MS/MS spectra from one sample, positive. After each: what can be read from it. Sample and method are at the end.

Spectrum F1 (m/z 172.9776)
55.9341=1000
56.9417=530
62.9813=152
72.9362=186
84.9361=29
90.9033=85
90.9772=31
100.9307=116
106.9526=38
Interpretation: Likely inorganic or metal-containing ion. Estimated probability 0.80. Retention 259 s.

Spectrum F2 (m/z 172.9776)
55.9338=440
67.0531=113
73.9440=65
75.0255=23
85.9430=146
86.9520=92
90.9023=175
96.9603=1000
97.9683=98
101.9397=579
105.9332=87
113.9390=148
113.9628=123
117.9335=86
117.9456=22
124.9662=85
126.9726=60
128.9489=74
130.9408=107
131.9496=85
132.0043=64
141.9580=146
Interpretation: Likely inorganic or metal-containing ion. Estimated probability 0.80. Retention 260 s.

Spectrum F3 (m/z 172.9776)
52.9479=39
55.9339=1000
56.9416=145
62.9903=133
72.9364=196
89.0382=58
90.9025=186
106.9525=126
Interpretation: Likely inorganic or metal-containing ion. Estimated probability 0.80. Retention 260 s.

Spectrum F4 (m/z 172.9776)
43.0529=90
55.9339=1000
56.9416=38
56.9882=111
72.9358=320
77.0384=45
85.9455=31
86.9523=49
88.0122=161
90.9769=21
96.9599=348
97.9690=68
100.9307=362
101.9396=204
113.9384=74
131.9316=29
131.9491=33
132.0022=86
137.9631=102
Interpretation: Likely inorganic or metal-containing ion. Estimated probability 0.80. Retention 263 s.

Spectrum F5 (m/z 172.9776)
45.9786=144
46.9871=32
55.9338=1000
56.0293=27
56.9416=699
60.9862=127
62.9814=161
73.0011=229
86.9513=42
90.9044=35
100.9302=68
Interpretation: Likely inorganic or metal-containing ion. Estimated probability 0.80. Retention 263 s.

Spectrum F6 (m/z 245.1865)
44.0483=153
46.0281=243 [CH4NO+]
57.0697=83 [C4H9+]
86.0580=69
87.0546=144 [C3H7N2O+]
89.0330=143
123.1142=75
141.1265=11
156.1742=135 [C10H22N+ loss of C2H3NO3]
166.1583=68 [C11H20N+ loss of CH5NO3]
181.9872=99
184.1699=461 [C11H22NO+ loss of CH3NO2]
199.0176=93
199.0311=32
226.9265=93
245.1854=1000 [precursor]
Interpretation: Best ion formula, uncertain: C12H25N2O3+. A better scan would help confirm this. Estimated probability 0.79. Retention 264 s.
Structure candidates for C12H24N2O3 [M+H]+, most likely first: 8% 6-(carbamoylamino)undecanoic acid, CCCCCC(CCCCC(=O)O)NC(N)=O; 5% 11-(carbamoylamino)undecanoic acid, NC(=O)NCCCCCCCCCCC(=O)O; 87% none of these

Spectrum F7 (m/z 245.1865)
41.0377=292 [C3H5+]
44.0129=104 [CH2NO+]
46.0281=1000 [CH4NO+]
56.9660=111
57.0690=110 [C4H9+]
61.0384=384
68.0504=132
72.9374=235
75.0273=55
79.0567=38
85.0405=283
91.0570=136
Interpretation: Best ion formula, uncertain: C12H25N2O3+. Estimated probability 0.54. Retention 264 s.

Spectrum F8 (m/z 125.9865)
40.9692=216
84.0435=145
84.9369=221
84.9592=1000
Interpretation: Likely inorganic or metal-containing ion. Estimated probability 0.65. Retention 264 s.

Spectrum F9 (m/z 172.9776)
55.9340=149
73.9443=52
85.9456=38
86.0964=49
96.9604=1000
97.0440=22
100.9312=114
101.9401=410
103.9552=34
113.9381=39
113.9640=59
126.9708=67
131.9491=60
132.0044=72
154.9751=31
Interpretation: Likely inorganic or metal-containing ion. Estimated probability 0.80. Retention 265 s.

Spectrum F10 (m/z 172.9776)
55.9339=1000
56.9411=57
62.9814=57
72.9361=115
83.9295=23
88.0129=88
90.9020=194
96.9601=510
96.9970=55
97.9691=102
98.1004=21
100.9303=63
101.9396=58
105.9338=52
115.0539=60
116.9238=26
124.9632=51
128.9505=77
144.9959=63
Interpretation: Likely inorganic or metal-containing ion. Estimated probability 0.80. Retention 265 s.

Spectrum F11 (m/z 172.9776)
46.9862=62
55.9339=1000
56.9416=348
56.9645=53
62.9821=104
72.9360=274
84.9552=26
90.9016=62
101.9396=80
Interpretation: Likely inorganic or metal-containing ion. Estimated probability 0.80. Retention 265 s.

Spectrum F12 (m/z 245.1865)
61.0389=209
79.0538=199 [C6H7+]
89.0329=172
93.0887=44
97.0279=227 [C5H5O2+]
141.1268=54 [C9H17O+]
184.1691=520 [C11H22NO+ loss of CH3NO2]
209.8718=125
245.1852=1000 [precursor]
Interpretation: Best ion formula, uncertain: C12H25N2O3+. Estimated probability 0.81. Retention 266 s.
Structure candidates for C12H24N2O3 [M+H]+, most likely first: 11% 6-(carbamoylamino)undecanoic acid, CCCCCC(CCCCC(=O)O)NC(N)=O; 7% 11-(carbamoylamino)undecanoic acid, NC(=O)NCCCCCCCCCCC(=O)O; 82% none of these

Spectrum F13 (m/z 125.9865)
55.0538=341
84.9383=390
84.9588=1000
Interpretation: Likely inorganic or metal-containing ion. A better scan would help confirm this. Estimated probability 0.78. Retention 266 s.

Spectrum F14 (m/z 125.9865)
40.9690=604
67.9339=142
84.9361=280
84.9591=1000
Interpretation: Likely inorganic or metal-containing ion. Estimated probability 0.80. Retention 267 s.

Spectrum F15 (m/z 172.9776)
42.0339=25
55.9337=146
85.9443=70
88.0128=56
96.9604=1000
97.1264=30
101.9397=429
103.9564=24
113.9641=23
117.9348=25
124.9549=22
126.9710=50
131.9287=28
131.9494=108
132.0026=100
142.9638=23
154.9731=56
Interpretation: Likely inorganic or metal-containing ion. Estimated probability 0.80. Retention 267 s.

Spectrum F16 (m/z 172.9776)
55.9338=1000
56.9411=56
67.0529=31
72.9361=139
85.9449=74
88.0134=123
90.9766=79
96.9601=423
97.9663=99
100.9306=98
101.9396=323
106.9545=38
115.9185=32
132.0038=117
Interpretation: Likely inorganic or metal-containing ion. Estimated probability 0.80. Retention 267 s.

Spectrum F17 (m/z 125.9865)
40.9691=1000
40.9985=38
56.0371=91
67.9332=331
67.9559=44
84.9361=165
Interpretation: Likely inorganic or metal-containing ion. Estimated probability 0.80. Retention 269 s.

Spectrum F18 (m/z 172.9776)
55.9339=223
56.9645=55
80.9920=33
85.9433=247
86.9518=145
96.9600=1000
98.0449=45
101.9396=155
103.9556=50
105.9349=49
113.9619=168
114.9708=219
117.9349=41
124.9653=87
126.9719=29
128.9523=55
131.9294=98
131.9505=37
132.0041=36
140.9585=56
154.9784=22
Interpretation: Likely inorganic or metal-containing ion. Estimated probability 0.80. Retention 269 s.

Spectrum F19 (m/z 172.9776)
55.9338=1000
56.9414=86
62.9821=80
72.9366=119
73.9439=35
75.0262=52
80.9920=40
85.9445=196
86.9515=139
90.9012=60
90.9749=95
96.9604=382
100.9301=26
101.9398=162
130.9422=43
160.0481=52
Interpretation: Likely inorganic or metal-containing ion. Estimated probability 0.80. Retention 269 s.

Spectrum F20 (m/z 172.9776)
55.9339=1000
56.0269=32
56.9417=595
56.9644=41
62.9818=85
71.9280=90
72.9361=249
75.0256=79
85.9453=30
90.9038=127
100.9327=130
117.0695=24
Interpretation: Likely inorganic or metal-containing ion. Estimated probability 0.80. Retention 269 s.

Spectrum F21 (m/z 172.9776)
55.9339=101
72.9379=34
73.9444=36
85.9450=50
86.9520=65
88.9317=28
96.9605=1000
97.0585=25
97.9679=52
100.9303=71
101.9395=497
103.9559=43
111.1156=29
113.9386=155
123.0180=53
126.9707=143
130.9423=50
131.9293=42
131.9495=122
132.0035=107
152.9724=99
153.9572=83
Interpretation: Likely inorganic or metal-containing ion. Estimated probability 0.80. Retention 271 s.

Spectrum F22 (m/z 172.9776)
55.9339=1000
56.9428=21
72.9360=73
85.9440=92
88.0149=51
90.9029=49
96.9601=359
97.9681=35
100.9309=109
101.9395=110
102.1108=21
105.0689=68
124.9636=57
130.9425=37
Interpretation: Likely inorganic or metal-containing ion. Estimated probability 0.80. Retention 271 s.

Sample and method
Acquired on: 6545 Q-TOF LC/MS
Run type: blank
Dataset: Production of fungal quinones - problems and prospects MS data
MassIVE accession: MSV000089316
